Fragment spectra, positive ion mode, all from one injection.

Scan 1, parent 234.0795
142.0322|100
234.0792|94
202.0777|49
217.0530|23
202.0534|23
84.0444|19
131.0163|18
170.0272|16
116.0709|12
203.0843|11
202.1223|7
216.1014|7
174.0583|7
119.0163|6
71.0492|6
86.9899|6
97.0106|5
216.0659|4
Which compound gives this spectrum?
Ion C9H16NO4S+, likely [M+H]+ of C9H15NO4S; structure open. Class: Carboxylic acids and derivatives. Observed at 229 s.
Peak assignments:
  71.0492: C4H7O+
  84.0444: C4H6NO+
  86.9899: C3H3OS+
  97.0106: C5H5S+
  116.0709: C5H10NO2+
  119.0163: C4H7O2S+
  131.0163: C5H7O2S+
  142.0322: C6H8NOS+ (loss of C3H8O3)
  170.0272: C7H8NO2S+ (loss of C2H8O2)
  174.0583: C7H12NO2S+ (loss of C2H4O2)
  202.0534: C8H12NO3S+ (loss of CH4O)
  217.0530: C9H13O4S+ (loss of NH3)
  234.0792: precursor

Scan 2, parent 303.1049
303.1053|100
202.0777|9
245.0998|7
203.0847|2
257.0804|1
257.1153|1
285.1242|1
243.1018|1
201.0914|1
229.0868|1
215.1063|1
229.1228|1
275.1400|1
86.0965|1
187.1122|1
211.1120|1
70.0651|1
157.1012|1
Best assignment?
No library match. Ranked ion formulas (unconfirmed): C17H19O3S+ (56% of fragment height). Small ions: 157.1012 C12H13+, 86.0965 C5H12N+, 70.0651 C4H8N+. Observed at 191 s.

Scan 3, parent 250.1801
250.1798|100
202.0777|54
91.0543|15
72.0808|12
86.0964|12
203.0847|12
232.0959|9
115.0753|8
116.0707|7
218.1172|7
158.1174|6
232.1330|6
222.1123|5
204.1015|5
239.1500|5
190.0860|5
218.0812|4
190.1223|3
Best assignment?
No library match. Formula: undetermined. Small ions: 158.1174 C8H16NO2+, 116.0707 C5H10NO2+, 115.0753 C6H11O2+, 91.0543 C7H7+, 86.0964 C5H12N+, 72.0808 C4H10N+. Often a marker: 91.0543 (benzyl or tropylium), 86.0964 (leucine or isoleucine immonium); isomers are possible. Observed at 226 s.

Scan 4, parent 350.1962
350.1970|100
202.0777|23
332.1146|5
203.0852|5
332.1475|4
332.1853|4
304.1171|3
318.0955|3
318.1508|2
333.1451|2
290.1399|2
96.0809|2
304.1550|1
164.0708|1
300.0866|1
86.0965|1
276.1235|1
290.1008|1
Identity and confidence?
Ion formula probably C19H28NO5+. Observed at 205 s.
Peak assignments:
  86.0965: C5H12N+
  96.0809: C6H10N+
  164.0708: C9H10NO2+
  276.1235: C15H18NO4+ (loss of C4H10O)
  304.1550: C17H22NO4+ (loss of C2H6O)
  332.1853: C19H26NO4+ (loss of H2O)
  350.1970: precursor

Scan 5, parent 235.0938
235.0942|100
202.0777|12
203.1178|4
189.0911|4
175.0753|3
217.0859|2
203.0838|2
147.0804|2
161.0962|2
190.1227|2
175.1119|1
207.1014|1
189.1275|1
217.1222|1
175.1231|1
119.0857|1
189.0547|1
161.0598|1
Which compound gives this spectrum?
Ion formula probably C11H16NaO4+. Another ion of the same compound would help confirm this. Observed at 210 s.

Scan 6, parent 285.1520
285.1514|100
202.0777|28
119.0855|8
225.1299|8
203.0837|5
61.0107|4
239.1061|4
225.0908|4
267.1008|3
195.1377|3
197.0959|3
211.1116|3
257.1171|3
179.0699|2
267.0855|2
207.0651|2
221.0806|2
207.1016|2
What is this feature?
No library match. Formula: undetermined. Neutral losses: C2H4O2 to 225.1299. Small ions: 119.0855 C9H11+. Observed at 220 s.

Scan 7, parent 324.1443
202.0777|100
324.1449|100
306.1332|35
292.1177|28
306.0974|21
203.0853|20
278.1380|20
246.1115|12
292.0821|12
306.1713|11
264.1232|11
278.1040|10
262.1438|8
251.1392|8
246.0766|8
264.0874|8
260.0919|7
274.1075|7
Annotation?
Ion C16H22NO6+, likely [M+H]+ of C16H21NO6; structure open. Observed at 226 s.

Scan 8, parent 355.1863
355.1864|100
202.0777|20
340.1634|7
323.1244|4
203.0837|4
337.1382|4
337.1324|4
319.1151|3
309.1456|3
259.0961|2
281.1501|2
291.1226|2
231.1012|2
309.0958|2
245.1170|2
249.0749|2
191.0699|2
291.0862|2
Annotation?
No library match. Formula: undetermined. Observed at 202 s.

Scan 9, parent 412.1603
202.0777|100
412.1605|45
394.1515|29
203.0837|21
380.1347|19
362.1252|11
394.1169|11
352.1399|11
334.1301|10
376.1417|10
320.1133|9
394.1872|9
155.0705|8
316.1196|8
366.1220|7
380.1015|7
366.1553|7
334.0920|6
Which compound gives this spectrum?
Ion formula probably C19H26NO9+. Another ion of the same compound would help confirm this. Observed at 239 s.
Peak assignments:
  155.0705: C8H11O3+
  320.1133: C16H18NO6+ (loss of C3H8O3)
  334.0920: C16H16NO7+ (loss of C3H10O2)
  352.1399: C17H22NO7+ (loss of C2H4O2)
  366.1553: C18H24NO7+ (loss of CH2O2)
  380.1347: C18H22NO8+ (loss of CH4O)
  412.1605: precursor

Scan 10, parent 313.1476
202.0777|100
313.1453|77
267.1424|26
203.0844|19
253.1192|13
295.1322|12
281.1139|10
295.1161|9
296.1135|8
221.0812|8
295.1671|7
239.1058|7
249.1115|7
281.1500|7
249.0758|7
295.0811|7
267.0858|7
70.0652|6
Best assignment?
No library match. Formula: undetermined. Neutral losses: CH2O2 to 267.1424. Small ions: 70.0652 C4H8N+. Observed at 186 s.

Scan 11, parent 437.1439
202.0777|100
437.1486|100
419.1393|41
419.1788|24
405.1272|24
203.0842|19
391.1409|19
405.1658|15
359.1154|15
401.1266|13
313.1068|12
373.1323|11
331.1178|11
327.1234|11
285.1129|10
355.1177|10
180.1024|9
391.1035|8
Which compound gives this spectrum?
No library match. Formula: undetermined. Observed at 221 s.

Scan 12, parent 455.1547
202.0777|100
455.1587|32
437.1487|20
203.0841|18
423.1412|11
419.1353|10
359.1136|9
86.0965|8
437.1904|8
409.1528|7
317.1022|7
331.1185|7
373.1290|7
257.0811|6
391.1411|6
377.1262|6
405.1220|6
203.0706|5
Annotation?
Ion formula probably C21H27O11+. Observed at 221 s.
Peak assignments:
  257.0811: C15H13O4+
  317.1022: C17H17O6+
  331.1185: C18H19O6+
  373.1290: C20H21O7+ (loss of CH6O4)
  455.1587: precursor

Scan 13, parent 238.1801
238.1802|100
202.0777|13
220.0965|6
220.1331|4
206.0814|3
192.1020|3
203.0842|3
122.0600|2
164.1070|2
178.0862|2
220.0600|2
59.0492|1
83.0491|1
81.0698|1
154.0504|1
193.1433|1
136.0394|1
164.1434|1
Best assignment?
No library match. Formula: undetermined. Small ions: 164.1434 C11H18N+, 164.1070 C10H14NO+, 122.0600 C7H8NO+, 83.0491 C5H7O+, 81.0698 C6H9+, 59.0492 C3H7O+. Observed at 194 s.

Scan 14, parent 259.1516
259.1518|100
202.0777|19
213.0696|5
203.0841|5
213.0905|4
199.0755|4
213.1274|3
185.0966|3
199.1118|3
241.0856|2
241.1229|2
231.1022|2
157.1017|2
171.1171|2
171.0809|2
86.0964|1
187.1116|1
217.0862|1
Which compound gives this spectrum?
Ion formula probably C11H24NaO5+. Another ion of the same compound would help confirm this. Observed at 220 s.

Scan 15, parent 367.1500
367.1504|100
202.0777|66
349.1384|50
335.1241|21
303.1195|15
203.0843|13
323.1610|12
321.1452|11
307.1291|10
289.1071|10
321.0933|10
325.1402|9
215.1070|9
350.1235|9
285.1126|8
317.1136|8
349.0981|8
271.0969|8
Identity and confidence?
Ion formula probably C17H23N2O7+. The call may need more than this one scan. Observed at 198 s.
Peak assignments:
  215.1070: C14H15O2+
  271.0969: C16H15O4+ (loss of CH8N2O3)
  289.1071: C16H17O5+ (loss of CH6N2O2)
  303.1195: C12H19N2O7+ (loss of C5H4)
  307.1291: C15H19N2O5+ (loss of C2H4O2)
  317.1136: C16H17N2O5+ (loss of CH6O2)
  321.1452: C16H21N2O5+ (loss of CH2O2)
  323.1610: C16H23N2O5+ (loss of CO2)
  325.1402: C15H21N2O6+ (loss of C2H2O)
  335.1241: C16H19N2O6+ (loss of CH4O)
  349.1384: C17H21N2O6+ (loss of H2O)
  350.1235: C17H20NO7+ (loss of NH3)
  367.1504: precursor

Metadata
Listed for the study as a whole: Synechococcus, environmental samples
MS platform: Orbitrap Exploris 480
Study design: An interlaboratory ring trial of LC-MS/MS on dissolved organic matter (DOM) from seawater mixed with a Synechococcus algal extract at defined proportions. The design compares sample mixes of marine DOM and algal extract, with blanks and QC mixes, to test reproducibility across laboratories.
Method: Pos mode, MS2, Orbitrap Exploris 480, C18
Material: DOM extract with low algal extract (5 ug)
Project: DOM Interlab Ring Trial LCMS - Lab 26
